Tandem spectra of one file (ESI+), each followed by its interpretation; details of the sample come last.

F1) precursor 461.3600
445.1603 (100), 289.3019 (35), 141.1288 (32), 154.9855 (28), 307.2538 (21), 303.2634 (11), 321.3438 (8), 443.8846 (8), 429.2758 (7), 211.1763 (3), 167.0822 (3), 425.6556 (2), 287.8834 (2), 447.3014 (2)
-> Ion formula probably C29H49O4+. A better scan would help confirm this. Much of the strong signal is not assigned to this ion. Retention 16.2 min.

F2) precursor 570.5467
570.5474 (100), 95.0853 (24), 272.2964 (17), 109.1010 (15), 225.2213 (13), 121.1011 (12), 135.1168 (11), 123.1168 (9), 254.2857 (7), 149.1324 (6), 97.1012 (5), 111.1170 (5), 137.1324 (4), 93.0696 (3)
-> By mass alone: 149.1324 C11H17+, 137.1324 C10H17+, 135.1168 C10H15+, 123.1168 C9H15+, 121.1011 C9H13+, 111.1170 C8H15+, 109.1010 C8H13+, 97.1012 C7H13+, 95.0853 C7H11+, 93.0696 C7H9+. Retention 16.2 min.

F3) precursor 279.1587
149.0234 (100, C8H5O3+ (C8H18O lost)), 229.9236 (14), 239.9206 (4), 249.9077 (2), 202.2590 (1), 134.0823 (1), 173.8878 (1), 109.9807 (1)
-> C16H23O4+; most likely C16H22O4 as [M+H]+. No structure assigned. Likely class: Benzene and substituted derivatives. Retention 16.2 min.
Possible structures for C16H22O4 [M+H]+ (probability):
- Dibutyl phthalate, CCCCOC(=O)c1ccccc1C(=O)OCCCC 0.30
- Diisobutyl phthalate, CC(C)COC(=O)c1ccccc1C(=O)OCC(C)C 0.08
- MEHP, CCCCC(CC)COC(=O)c1ccccc1C(=O)O 0.05
- Octyl hydrogen phthalate, CCCCCCCCOC(=O)c1ccccc1C(=O)O 0.05
- not listed 0.52

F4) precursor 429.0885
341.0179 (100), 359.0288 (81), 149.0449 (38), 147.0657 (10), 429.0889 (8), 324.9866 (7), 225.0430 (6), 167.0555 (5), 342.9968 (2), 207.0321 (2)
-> Reads as siloxane background ion. Retention 16.3 min.

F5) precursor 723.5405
540.4753 (100), 664.4679 (43, C36H68NNaO6P+ (C3H9N lost)), 146.9819 (12, C2H5NaO4P+), 723.5425 (5, precursor), 518.4932 (3), 500.4833 (3)
-> Tentatively the lipid SM 34:2;O2 (C39H77N2O6P, [M+Na]+). Retention 16.3 min.

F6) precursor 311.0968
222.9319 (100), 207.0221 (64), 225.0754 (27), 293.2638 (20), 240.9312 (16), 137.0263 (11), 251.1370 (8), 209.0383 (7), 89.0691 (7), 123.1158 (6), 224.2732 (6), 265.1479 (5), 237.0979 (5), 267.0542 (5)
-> Reads as siloxane background ion. A better scan would help confirm this. Retention 16.5 min.

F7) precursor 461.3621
149.0233 (100, C8H5O3+), 461.3586 (4, precursor), 255.1189 (3), 387.1713 (1), 441.4666 (1), 384.1512 (1), 232.0649 (1)
-> C29H49O4+; most likely C29H48O4 as [M+H]+. No structure assigned. Likely class: Benzene and substituted derivatives. Retention 16.6 min.
Possible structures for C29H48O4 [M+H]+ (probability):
- 1-O-decyl 2-O-undecyl benzene-1,2-dicarboxylate, CCCCCCCCCCCOC(=O)c1ccccc1C(=O)OCCCCCCCCCC 0.22
- 1-O-decyl 2-O-(9-methyldecyl) benzene-1,2-dicarboxylate, CCCCCCCCCCOC(=O)c1ccccc1C(=O)OCCCCCCCCC(C)C 0.07
- 2-O-(8-methylnonyl) 1-O-undecyl benzene-1,2-dicarboxylate, CCCCCCCCCCCOC(=O)c1ccccc1C(=O)OCCCCCCCC(C)C 0.04
- CCCCCCCCCCCCCCOC(=O)c1ccccc1C(=O)OC(C)CCC(C)C 0.04
- not listed 0.63

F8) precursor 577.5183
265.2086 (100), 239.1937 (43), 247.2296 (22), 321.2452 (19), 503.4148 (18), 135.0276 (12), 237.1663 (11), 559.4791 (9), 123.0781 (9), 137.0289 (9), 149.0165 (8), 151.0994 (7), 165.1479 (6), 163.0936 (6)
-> The ion is C37H69O4+. A better scan would help confirm this. Much of the strong signal is not assigned to this ion. Retention 16.7 min.

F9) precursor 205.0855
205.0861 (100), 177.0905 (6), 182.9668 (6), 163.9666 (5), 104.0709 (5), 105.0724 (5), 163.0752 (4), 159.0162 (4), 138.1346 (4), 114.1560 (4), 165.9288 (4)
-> Ion formula probably C12H13O3+. Retention 16.8 min.

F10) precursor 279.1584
149.0233 (100, C8H5O3+ (C8H18O lost)), 229.9233 (11), 239.9205 (4), 249.9038 (2), 211.9141 (1), 220.9158 (1), 143.9503 (1)
-> C16H23O4+; most likely C16H22O4 as [M+H]+. No structure assigned. Likely class: Benzene and substituted derivatives. Retention 16.9 min.
Possible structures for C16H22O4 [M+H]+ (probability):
- Dibutyl phthalate, CCCCOC(=O)c1ccccc1C(=O)OCCCC 0.30
- Diisobutyl phthalate, CC(C)COC(=O)c1ccccc1C(=O)OCC(C)C 0.08
- MEHP, CCCCC(CC)COC(=O)c1ccccc1C(=O)O 0.05
- Octyl hydrogen phthalate, CCCCCCCCOC(=O)c1ccccc1C(=O)O 0.05
- not listed 0.52

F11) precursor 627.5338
341.3050 (100, C21H41O3+), 627.5348 (42, precursor), 95.0853 (27, C7H11+), 119.0855 (22, C9H11+), 203.1796 (20, C15H23+), 91.0540 (19, C7H7+), 133.1013 (18, C10H13+), 109.1011 (17, C8H13+), 105.0698 (15, C8H9+), 93.0696 (11, C7H9+), 395.3155 (11, C24H43O4+), 97.1010 (10, C7H13+), 123.1168 (9, C9H15+), 131.0856 (9, C10H11+)
-> Ion formula probably C41H71O4+. Retention 17.0 min.

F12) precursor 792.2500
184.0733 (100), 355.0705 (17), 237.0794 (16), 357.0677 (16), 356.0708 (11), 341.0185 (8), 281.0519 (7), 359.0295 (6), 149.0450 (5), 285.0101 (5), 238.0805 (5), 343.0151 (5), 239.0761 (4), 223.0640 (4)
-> Reads as siloxane background ion. A better scan would help confirm this. Retention 17.0 min.

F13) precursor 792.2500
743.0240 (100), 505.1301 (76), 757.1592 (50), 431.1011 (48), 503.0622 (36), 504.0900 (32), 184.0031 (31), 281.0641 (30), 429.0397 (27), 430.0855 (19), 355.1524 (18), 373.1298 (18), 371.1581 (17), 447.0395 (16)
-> Reads as siloxane background ion. A better scan would help confirm this. Retention 17.0 min.

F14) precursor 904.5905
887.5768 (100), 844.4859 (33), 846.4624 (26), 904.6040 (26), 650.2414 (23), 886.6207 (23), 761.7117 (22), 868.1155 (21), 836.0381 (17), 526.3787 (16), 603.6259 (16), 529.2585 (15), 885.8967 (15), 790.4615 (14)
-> Ion formula probably C47H87NO13P+. A better scan would help confirm this. Retention 17.0 min.

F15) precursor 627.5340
341.3048 (100, C21H41O3+), 627.5347 (42, precursor), 95.0853 (31, C7H11+), 119.0855 (24, C9H11+), 133.1012 (22, C10H13+), 203.1794 (20, C15H23+), 91.0539 (19, C7H7+), 109.1010 (18, C8H13+), 105.0698 (17, C8H9+), 93.0696 (13, C7H9+), 395.3157 (10, C24H43O4+), 121.1012 (10, C9H13+), 131.0855 (10, C10H11+), 97.1009 (10, C7H13+)
-> Ion formula probably C41H71O4+. Retention 17.1 min.

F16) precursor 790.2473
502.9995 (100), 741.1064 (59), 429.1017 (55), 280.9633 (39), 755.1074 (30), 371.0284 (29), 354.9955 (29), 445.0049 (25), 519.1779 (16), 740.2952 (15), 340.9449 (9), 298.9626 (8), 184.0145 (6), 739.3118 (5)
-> Reads as siloxane background ion. A better scan would help confirm this. Retention 17.1 min.

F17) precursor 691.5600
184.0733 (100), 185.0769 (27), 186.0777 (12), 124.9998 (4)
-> Reads as inorganic or metal-containing ion. A better scan would help confirm this. Retention 17.1 min.

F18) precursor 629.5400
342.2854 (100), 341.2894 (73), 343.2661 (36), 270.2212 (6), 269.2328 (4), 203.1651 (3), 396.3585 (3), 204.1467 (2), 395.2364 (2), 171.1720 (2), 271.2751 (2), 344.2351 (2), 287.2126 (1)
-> Ion formula probably C41H71O4+. The selected precursor is its M+2 isotope peak. Retention 17.2 min.

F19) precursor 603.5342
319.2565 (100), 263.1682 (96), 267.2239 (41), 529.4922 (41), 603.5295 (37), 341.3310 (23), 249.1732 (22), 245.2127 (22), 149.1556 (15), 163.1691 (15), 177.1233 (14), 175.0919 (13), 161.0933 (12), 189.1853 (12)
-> Ion formula probably C39H71O4+. Much of the strong signal is not assigned to this ion. Retention 17.4 min.

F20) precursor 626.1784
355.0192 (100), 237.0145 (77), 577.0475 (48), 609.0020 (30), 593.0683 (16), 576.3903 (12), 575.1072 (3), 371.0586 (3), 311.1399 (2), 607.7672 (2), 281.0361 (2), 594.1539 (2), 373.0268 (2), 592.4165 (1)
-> Reads as siloxane background ion. A better scan would help confirm this. Retention 17.4 min.

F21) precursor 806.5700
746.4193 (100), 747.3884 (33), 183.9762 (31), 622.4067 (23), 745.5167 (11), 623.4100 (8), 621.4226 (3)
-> Ion formula probably C46H81NO8P+. A better scan would help confirm this. Much of the strong signal is not assigned to this ion. Retention 17.6 min.

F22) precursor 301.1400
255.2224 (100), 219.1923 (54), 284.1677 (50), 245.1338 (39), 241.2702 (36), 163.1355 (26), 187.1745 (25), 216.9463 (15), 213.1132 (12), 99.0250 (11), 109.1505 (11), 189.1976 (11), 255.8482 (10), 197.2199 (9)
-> The ion is C16H22NaO4+. Another ion of the same compound would help confirm this. Much of the strong signal is not assigned to this ion. Retention 17.7 min.

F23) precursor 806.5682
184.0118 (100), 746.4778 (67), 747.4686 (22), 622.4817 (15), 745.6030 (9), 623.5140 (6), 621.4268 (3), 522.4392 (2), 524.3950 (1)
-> Ion formula probably C46H81NO8P+. Retention 17.7 min.

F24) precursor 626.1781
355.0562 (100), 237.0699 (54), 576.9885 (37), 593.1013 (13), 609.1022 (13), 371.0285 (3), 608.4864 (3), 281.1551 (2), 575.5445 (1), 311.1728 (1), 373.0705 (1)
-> Reads as siloxane background ion. A better scan would help confirm this. Retention 17.8 min.

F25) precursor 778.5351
595.4698 (100), 146.9818 (60, C2H5NaO4P+), 573.4879 (29, C37H65O4+), 719.4620 (23, C39H69NaO8P+ (C3H9N lost)), 778.5372 (8, precursor), 184.0733 (7), 463.2224 (4, C23H37NaO6P+), 313.2739 (3), 441.2385 (2), 163.1483 (2), 500.3133 (1), 239.2375 (1), 95.0854 (1)
-> Ion formula probably C42H78NNaO8P+. Likely class: Glycerophospholipids. Retention 17.8 min.

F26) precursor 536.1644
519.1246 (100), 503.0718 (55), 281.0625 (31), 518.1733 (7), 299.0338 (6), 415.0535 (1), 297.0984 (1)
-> Reads as siloxane background ion. A better scan would help confirm this. Retention 18.5 min.

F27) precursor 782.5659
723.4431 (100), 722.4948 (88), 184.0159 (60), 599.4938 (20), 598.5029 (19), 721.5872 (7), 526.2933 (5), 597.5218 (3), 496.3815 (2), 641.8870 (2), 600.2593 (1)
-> Ion formula probably C44H81NO8P+. A better scan would help confirm this. Retention 18.9 min.

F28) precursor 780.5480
597.4844 (100), 146.9817 (97, C2H5NaO4P+), 575.5034 (48, C37H67O4+), 721.4778 (30, C39H71NaO8P+ (C3H9N lost)), 780.5527 (11, precursor), 465.2390 (5, C23H39NaO6P+), 434.2397 (2), 695.3079 (2), 399.9070 (2), 544.5908 (2), 680.3547 (2), 689.5905 (2), 443.8705 (2)
-> C42H80NNaO8P+; most likely C42H80NO8P as [M+Na]+. No structure assigned. Likely class: Glycerophospholipids. Retention 19.0 min.

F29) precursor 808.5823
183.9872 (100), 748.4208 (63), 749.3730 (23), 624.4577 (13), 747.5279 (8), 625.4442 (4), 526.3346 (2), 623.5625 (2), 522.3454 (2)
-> The ion is C46H83NO8P+. A better scan would help confirm this. Retention 19.2 min.

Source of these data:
MS platform: LTQ Velos ETD
Study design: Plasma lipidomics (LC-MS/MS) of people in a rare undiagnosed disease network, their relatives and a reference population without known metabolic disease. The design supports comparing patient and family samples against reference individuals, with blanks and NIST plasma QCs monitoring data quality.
Method: LC-MS/MS lipidomics positive mode
Run type: pooled QC
Data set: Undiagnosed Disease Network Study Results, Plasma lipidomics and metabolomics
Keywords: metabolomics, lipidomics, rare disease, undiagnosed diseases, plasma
